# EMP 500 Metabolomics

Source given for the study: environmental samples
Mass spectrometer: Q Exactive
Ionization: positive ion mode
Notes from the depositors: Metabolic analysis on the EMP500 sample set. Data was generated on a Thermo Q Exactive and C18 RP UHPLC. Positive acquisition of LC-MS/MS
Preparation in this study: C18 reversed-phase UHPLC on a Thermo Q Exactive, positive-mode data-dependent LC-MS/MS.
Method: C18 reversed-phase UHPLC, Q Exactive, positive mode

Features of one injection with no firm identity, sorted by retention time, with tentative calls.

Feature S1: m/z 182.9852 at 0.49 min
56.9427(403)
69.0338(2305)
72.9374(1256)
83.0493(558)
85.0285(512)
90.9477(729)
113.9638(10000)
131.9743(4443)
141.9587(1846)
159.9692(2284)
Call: Reads as inorganic or metal-containing ion.

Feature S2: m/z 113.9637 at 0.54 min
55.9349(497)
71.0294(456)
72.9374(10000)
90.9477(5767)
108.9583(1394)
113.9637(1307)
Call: Likely iron adduct ion: FeC2H4NO+.

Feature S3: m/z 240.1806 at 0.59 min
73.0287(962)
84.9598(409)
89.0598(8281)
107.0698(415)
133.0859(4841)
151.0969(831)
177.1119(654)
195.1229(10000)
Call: Neutral losses: C2H7N to 195.1229. Main product ions: 195.1229 C8H19O5+, 89.0598 C4H9O2+, 73.0287 C3H5O2+. [M+NH4]+ of C10H22O5; best candidate, uncertain: 3,6,9,12-Tetraoxatetradecan-1-ol, CCOCCOCCOCCOCCO.
Structure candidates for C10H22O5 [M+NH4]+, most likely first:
- 3,6,9,12-Tetraoxatetradecan-1-ol, CCOCCOCCOCCOCCO: 54%
- none of these: 46%

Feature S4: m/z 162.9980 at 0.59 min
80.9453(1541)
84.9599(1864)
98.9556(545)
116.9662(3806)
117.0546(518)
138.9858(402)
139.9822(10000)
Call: Reads as inorganic or metal-containing ion. This scan alone may not settle the call.

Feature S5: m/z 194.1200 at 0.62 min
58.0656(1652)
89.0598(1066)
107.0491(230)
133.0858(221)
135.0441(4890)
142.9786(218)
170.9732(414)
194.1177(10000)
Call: C11H16NO2+; most likely C11H15NO2 as [M+H]+. No structure assigned.
Structure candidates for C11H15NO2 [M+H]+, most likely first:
- Butyl 4-aminobenzoate, CCCCOC(=O)c1ccc(N)cc1: 20%
- pentyl pyridine-4-carboxylate, CCCCCOC(=O)c1ccncc1: 4%
- none of these: 76%

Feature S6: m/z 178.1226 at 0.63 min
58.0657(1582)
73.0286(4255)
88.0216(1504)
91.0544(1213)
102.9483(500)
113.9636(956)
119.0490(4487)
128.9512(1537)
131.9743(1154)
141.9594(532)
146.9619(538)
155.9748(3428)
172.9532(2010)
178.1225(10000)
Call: Neutral losses: C3H9N to 119.0490. Ion formula probably C11H16NO+.

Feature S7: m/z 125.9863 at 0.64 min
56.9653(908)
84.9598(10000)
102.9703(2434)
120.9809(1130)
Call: Likely calcium adduct ion: CaC3H4NO2+.

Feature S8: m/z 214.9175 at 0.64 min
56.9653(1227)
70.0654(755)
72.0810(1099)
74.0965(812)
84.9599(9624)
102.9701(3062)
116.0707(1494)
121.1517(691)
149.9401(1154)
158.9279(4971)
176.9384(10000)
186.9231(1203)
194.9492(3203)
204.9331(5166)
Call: Reads as inorganic or metal-containing ion.

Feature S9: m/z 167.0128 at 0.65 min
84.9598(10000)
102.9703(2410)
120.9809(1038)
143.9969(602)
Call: Reads as inorganic or metal-containing ion.

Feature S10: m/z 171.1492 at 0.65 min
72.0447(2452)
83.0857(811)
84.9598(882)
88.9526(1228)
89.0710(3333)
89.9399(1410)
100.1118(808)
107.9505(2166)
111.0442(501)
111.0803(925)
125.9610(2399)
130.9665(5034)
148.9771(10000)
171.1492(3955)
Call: Ion formula probably C9H19N2O+. Some main peaks are unassigned, so the spectrum may be mixed.

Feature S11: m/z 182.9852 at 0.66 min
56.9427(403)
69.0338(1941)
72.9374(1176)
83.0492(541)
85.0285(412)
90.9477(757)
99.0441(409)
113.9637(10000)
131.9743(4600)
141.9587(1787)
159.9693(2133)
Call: Reads as inorganic or metal-containing ion.

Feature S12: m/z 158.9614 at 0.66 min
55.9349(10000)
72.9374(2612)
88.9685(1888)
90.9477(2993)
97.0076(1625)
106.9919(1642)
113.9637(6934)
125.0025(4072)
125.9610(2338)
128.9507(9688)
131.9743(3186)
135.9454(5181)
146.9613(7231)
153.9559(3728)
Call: Reads as inorganic or metal-containing ion.

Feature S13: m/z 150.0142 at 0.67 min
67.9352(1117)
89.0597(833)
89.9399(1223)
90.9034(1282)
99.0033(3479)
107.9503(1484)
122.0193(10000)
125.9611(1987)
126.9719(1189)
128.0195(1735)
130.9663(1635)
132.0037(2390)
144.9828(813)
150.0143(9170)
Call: Neutral losses: H2O to 132.0037, CO to 122.0193.

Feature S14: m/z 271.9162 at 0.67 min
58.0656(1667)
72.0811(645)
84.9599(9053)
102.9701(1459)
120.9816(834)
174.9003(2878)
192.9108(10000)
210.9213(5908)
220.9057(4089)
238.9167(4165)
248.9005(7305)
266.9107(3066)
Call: Reads as inorganic or metal-containing ion.

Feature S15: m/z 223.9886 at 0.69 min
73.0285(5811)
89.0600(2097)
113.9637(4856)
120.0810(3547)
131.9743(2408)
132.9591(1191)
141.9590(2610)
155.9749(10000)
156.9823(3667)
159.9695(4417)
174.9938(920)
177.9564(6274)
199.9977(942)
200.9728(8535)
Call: Reads as inorganic or metal-containing ion.

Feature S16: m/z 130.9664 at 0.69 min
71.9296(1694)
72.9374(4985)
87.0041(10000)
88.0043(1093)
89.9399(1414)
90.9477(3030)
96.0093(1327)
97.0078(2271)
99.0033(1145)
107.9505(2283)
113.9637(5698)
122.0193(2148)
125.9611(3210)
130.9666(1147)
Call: Likely iron adduct ion: FeC2H5NO2+.

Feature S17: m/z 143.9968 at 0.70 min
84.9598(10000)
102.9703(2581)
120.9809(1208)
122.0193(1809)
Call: Reads as inorganic or metal-containing ion.

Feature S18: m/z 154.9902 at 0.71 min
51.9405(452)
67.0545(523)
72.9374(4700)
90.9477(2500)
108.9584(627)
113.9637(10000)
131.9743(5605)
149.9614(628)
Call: Reads as inorganic or metal-containing ion.

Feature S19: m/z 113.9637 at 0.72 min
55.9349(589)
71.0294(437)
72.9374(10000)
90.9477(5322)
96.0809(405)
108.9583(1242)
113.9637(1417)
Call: Likely iron adduct ion: FeC2H4NO+.

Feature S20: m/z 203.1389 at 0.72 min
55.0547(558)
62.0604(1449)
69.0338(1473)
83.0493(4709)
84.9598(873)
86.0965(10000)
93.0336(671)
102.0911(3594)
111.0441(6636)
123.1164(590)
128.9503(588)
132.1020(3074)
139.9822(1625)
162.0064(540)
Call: Fragments: 111.0441 C6H7O2+, 86.0965 C5H12N+, 83.0493 C5H7O+. C9H19N2O3+; most likely C9H18N2O3 as [M+H]+. No structure assigned.

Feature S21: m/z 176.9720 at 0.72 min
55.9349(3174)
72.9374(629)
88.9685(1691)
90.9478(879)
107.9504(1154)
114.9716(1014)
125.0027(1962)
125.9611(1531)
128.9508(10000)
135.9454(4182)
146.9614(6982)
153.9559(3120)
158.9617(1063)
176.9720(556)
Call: Reads as inorganic or metal-containing ion.

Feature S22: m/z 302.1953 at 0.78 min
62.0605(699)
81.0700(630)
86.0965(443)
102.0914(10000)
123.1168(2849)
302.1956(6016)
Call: [M+H]+ of C15H27NO5; best candidate, uncertain: CC1(C)CC(OC(=O)CCC(=O)O)CC(C)(C)N1CCO.
Structure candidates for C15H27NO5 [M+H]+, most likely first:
- CC1(C)CC(OC(=O)CCC(=O)O)CC(C)(C)N1CCO: 65%
- CC1(C)CC(O)CC(C)(C)N1CCOC(=O)CCC(=O)O: 5%
- CCON1C(C)(C)CC(OC(=O)CCC(=O)O)CC1(C)C: 4%
- CC(O)N1C(C)(C)CC(OC(=O)CCC(=O)O)CC1(C)C: 3%
- none of these: 23%

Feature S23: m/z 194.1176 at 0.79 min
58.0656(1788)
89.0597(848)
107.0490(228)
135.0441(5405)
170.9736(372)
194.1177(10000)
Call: Neutral losses: C3H9N to 135.0441. Main product ions: 135.0441 C8H7O2+, 107.0490 C7H7O+, 58.0656 C3H8N+. C11H16NO2+; most likely C11H16NO2 as [M]+. No structure assigned.
Structure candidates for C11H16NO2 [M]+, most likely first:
- (4-carboxyphenyl)methyl-trimethylazanium, C[N+](C)(C)Cc1ccc(C(=O)O)cc1: 57%
- (3-carboxyphenyl)methyl-trimethylazanium, C[N+](C)(C)Cc1cccc(C(=O)O)c1: 6%
- none of these: 37%

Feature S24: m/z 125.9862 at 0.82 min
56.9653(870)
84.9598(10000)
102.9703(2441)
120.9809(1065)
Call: Likely calcium adduct ion: CaC3H4NO2+.

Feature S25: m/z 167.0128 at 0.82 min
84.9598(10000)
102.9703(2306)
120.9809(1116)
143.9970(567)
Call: Reads as inorganic or metal-containing ion.

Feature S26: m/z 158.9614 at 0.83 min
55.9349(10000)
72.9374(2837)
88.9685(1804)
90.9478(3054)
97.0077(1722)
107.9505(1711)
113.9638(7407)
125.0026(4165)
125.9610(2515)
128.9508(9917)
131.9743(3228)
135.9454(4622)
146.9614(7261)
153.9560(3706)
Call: Reads as inorganic or metal-containing ion.

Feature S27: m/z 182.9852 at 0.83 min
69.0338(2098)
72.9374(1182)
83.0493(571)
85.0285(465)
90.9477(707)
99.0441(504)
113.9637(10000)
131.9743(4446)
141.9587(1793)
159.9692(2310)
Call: Reads as inorganic or metal-containing ion.

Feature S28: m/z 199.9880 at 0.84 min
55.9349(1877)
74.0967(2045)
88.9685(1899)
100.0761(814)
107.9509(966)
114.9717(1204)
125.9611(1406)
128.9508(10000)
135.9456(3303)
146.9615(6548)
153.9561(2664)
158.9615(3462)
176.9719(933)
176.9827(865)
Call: Reads as inorganic or metal-containing ion.

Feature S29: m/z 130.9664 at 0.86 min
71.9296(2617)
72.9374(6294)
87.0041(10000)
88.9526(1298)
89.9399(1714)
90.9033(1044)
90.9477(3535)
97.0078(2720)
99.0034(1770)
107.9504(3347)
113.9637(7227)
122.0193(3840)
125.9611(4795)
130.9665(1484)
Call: Likely iron adduct ion: FeC2H5NO2+.
